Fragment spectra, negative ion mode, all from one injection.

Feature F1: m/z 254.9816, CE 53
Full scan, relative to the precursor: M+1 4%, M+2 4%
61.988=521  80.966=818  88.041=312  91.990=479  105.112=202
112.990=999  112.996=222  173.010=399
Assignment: Best ion formula, uncertain: C6H7O9S-. This scan alone may not settle the call. Observed at 575 s.

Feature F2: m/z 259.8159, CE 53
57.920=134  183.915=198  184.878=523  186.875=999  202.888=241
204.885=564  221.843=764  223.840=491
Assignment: Likely inorganic or metal-containing ion. Estimated probability 0.80. Observed at 572 s.

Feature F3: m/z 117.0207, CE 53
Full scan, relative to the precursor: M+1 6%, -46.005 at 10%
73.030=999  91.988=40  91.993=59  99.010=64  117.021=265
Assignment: Best ion formula, uncertain: C5HN4-. Another ion of the same compound would help confirm this. Observed at 578 s.

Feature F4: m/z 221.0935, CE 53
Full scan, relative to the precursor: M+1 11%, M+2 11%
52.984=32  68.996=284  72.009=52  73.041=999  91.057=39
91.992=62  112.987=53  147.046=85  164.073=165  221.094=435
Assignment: [M-H]- of C11H14N2O3; probably Glycyl-phenylalanine, NCC(=O)NC(Cc1ccccc1)C(=O)O or a near isomer. Likely class: Carboxylic acids and derivatives. Estimated probability 0.86. Observed at 571 s.
Structure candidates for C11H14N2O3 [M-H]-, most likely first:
- 0.86 Glycyl-phenylalanine, NCC(=O)NC(Cc1ccccc1)C(=O)O
- 0.14 not listed
Annotated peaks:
- 72.009 = C2H2NO2-
- 73.041 = C2H5N2O-
- 164.073 = C9H10NO2- loss of C2H3NO
- 221.094 = C11H13N2O3- precursor

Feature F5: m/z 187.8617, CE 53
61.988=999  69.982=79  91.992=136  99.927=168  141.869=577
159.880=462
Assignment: Likely inorganic or metal-containing ion. Estimated probability 0.80. Observed at 572 s.

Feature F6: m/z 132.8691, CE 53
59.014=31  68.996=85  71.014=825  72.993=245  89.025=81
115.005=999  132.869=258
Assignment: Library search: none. No formula scored well. The spectrum may be mixed. Observed at 572 s.

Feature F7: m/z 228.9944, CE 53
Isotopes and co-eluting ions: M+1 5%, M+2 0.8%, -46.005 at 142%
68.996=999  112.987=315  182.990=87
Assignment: Best ion formula, uncertain: C4H3F6O4-. Estimated probability 0.84. Observed at 578 s.
Annotated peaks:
- 68.996 = CF3-
- 182.990 = C3HF6O2- loss of CH2O2

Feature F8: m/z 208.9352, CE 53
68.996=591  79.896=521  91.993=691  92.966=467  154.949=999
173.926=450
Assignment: Likely inorganic or metal-containing ion. This scan alone may not settle the call. Estimated probability 0.78. Observed at 578 s.

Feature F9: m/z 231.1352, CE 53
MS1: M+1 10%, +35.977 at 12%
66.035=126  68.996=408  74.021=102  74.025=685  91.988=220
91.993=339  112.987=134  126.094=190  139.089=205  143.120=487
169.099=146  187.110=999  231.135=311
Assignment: Ion C10H19N2O4-, likely [M-H]- of C10H20N2O4; structure open. Likely class: Carboxylic acids and derivatives. This scan alone may not settle the call. Estimated probability 0.90. Observed at 571 s.
Annotated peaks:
- 66.035 = C4H4N-
- 74.025 = C2H4NO2-
- 112.987 = C4HO4-
- 139.089 = C7H11N2O- loss of C3H8O3
- 169.099 = C8H13N2O2- loss of C2H6O2
- 187.110 = C8H15N2O3- loss of C2H4O
- 231.135 = C10H19N2O4- precursor

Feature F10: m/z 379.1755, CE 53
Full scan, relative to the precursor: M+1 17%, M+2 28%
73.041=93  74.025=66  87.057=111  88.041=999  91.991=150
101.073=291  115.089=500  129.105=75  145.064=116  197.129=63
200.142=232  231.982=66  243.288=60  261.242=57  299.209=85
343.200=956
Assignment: Ion C15H28ClN4O5-, likely [M+Cl]- of C15H28N4O5; structure open. Another ion of the same compound would help confirm this. Estimated probability 0.79. Observed at 578 s.
Annotated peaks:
- 73.041 = C2H5N2O-
- 74.025 = C2H4NO2-
- 87.057 = C3H7N2O-
- 88.041 = C3H6NO2-
- 91.991 = C2H3ClNO-
- 197.129 = C10H17N2O2-
- 299.209 = C14H27N4O3- loss of CHClO2
- 343.200 = C15H27N4O5- loss of HCl

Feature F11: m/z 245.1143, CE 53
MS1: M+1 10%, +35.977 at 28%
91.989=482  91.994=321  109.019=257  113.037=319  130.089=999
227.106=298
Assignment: Ion formula C10H17N2O5-; adduct and structure open. This scan alone may not settle the call. Much of the strong signal is not assigned to this ion. Observed at 578 s.

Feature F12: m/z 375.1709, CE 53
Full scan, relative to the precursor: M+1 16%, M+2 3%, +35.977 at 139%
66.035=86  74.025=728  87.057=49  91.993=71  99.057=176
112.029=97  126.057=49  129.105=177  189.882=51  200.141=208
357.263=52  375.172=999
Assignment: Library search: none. Candidate ion formulas, none certain: C23H23N2O3- (47% of fragment height); C15H27N4O5S- (53% of fragment height). By mass alone: 87.057 C3H7N2O-, 74.025 C2H4NO2-, 66.035 C4H4N-. Observed at 568 s.

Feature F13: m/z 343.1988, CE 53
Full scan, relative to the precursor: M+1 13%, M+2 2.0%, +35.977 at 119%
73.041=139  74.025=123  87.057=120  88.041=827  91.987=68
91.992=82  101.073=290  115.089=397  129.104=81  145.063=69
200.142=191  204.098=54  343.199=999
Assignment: Ion C15H27N4O5-, likely [M-H]- of C15H28N4O5; structure open. Likely class: Polypeptides. Estimated probability 0.86. Observed at 578 s.
Structure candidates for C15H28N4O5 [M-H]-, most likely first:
- 0.14 CC(NC(=O)CNC(=O)C(NC(=O)C(N)C(C)C)C(C)C)C(=O)O (in silico)
- 0.10 CC(C)CC(N)C(=O)NC(C)C(=O)NC(C)C(=O)NC(C)C(=O)O
- 0.76 not listed
Annotated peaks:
- 73.041 = C2H5N2O-
- 74.025 = C2H4NO2-
- 87.057 = C3H7N2O-
- 88.041 = C3H6NO2-
- 101.073 = C4H9N2O-
- 129.104 = C6H13N2O-
- 145.063 = C5H9N2O3-
- 343.199 = C15H27N4O5- precursor

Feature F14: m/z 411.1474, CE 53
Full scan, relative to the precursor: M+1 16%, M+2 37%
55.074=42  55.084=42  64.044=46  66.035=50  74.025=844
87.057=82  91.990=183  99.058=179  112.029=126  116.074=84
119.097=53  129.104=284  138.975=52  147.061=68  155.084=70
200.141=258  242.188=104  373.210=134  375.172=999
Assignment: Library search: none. Candidate ion formulas, none certain: C23H24ClN2O3- (30% of fragment height). Precursor loses HCl to 375.172. By mass alone: 74.025 C2H4NO2-, 66.035 C4H4N-. Observed at 568 s.

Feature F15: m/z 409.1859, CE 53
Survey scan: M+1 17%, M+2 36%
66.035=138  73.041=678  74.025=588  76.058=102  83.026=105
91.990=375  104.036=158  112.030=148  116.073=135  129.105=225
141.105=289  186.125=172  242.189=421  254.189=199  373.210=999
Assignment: Ion C16H30ClN4O6-, likely [M+Cl]- of C16H30N4O6; structure open. Estimated probability 0.75. Observed at 568 s.
Annotated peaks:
- 66.035 = C4H4N-
- 73.041 = C2H5N2O-
- 74.025 = C2H4NO2-
- 83.026 = C3H3N2O-
- 91.990 = C2H3ClNO-
- 186.125 = C8H16N3O2-
- 373.210 = C16H29N4O6- loss of HCl

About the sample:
Source: Mus musculus
Instrument: Thermo Q Exactive Orbitrap
Material: duodenum intestinal content
Treatment: vehicle (saline)
Time: 4 h after injection
Run details: treatment group: Vehicle; sample source: Intestinal content; chromatography: HILIC; Merck SeQuant ZIC-HILIC (150 x 2.1 mm, 5 µm)
Dataset: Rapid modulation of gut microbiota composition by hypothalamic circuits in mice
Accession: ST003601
